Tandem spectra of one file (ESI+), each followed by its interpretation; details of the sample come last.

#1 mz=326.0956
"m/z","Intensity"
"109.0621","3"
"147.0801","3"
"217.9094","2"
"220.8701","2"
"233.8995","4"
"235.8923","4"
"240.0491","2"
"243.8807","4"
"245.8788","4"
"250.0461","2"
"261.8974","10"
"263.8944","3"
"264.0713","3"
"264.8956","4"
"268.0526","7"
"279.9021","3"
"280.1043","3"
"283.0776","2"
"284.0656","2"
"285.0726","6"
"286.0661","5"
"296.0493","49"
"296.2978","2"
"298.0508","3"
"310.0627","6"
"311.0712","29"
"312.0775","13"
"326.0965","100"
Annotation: The ion is C17H16N3O2S+. A better scan would help confirm this. RT = 806 s

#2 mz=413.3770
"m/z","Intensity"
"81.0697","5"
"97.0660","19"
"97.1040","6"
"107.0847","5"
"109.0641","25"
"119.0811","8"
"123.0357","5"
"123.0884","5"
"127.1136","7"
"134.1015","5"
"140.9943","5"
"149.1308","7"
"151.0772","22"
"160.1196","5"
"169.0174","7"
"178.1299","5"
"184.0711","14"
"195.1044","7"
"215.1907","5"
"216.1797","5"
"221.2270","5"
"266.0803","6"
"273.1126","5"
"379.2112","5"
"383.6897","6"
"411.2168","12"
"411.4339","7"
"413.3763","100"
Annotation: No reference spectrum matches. Formula: undetermined. Fragments with one fitting formula: 119.0811 C4H11N2O2+, 109.0641 C7H9O+, 81.0697 C6H9+. RT = 828 s

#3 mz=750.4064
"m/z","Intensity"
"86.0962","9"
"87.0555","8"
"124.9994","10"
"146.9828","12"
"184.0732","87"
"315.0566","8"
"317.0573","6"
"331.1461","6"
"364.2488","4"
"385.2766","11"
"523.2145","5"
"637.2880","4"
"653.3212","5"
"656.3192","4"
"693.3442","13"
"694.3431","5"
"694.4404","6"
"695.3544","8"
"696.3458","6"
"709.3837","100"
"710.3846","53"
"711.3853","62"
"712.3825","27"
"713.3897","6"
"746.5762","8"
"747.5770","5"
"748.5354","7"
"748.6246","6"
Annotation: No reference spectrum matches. Formula: undetermined. Fragments with one fitting formula: 87.0555 C3H7N2O+, 86.0962 C5H12N+. RT = 840 s

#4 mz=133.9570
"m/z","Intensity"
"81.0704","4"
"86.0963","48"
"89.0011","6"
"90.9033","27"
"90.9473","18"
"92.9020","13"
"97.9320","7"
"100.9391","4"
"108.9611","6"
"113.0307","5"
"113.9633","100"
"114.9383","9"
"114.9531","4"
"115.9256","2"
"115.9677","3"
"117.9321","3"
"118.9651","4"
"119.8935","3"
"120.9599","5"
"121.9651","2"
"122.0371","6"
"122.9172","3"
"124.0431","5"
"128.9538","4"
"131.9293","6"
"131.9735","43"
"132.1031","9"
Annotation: Likely inorganic or metal-containing ion. RT = 899 s

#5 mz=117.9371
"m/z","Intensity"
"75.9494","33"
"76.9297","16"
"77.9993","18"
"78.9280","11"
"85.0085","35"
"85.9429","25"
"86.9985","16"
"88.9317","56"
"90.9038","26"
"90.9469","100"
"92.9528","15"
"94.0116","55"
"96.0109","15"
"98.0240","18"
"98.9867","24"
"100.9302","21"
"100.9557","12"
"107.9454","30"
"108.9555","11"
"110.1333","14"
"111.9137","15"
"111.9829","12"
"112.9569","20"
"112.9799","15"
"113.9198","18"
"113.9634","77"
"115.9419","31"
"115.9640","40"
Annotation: Likely inorganic or metal-containing ion. RT = 899 s

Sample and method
Sample origin: Homo sapiens
MS platform: maXis 4G
Preparation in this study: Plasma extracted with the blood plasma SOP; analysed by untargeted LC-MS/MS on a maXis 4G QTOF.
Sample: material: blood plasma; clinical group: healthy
Project: Nobel twin study blood plasma
Accession: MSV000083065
